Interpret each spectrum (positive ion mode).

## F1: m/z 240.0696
120.0446 100 <C7H6NO+>, 146.0600 72 <C9H8NO+ loss of C2H6O2S>, 94.0651 48 <C6H8N+>, 192.0652 40 <C10H10NO3+ loss of CH4S>
174.0547 20 <C10H8NO2+ loss of CH6OS>, 132.0443 16 <C8H6NO+>, 92.0498 13 <C6H6N+>, 147.0633 10
119.0153 9 <C4H7O2S+>, 99.0071 8 <C4H3O3+>, 223.0859 7, 121.0484 7
104.0495 7 <C7H6N+>, 194.0644 6
-> [M+H]+ of C11H13NO3S; best candidate, uncertain: Thiobutacin, CSC(CC(=O)c1ccccc1N)C(=O)O. Confidence 0.69. RT 6.8 min.
Ranked candidates for C11H13NO3S [M+H]+: Thiobutacin, CSC(CC(=O)c1ccccc1N)C(=O)O: 69% | 4-anilino-2-methylsulfanyl-4-oxobutanoic acid, CSC(CC(=O)Nc1ccccc1)C(=O)O: 6% | none of these: 25%

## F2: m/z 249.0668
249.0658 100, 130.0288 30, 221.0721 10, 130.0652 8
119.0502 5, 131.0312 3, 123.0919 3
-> Precursor loses CO to 221.0721. Tentative formulas, best first: C12H10FN2O3+ (80% of fragment height). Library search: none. RT 8.0 min.

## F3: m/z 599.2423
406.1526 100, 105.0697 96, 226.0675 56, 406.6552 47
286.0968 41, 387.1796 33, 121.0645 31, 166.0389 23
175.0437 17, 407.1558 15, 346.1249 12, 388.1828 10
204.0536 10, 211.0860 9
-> Low-mass fragments fit 121.0645 C8H9O+, 105.0697 C8H9+. Formula: undetermined. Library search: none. RT 9.0 min.

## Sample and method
Species: Burkholderia
Mass spectrometer: impact
This injection: extract: ethyl acetate; medium: LB; genotype: hmgA variant; strain: Burkholderia cenocepacia J2315
Study: Burkholderia trimethoprim LB
